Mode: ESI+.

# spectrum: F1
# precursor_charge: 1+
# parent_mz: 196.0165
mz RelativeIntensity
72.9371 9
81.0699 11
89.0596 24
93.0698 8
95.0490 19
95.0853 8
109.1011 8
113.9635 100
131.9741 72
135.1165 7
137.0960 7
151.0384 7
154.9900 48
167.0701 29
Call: Probably not a sample metabolite as such: iron adduct ion, FeC6H10N3O+. A better scan would help confirm this. It comes off at 344 s.

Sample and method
Source given for the study: built environment
Acquired on: Q Exactive
Study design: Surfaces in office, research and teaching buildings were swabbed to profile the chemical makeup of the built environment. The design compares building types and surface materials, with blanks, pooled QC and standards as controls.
Method: C18 positive ESI Q Exactive Plus
Material: metal surface swab
Surface location: MensRestroom_DoorHandle
Extract: 50% ethanol
Setting: office building
Project: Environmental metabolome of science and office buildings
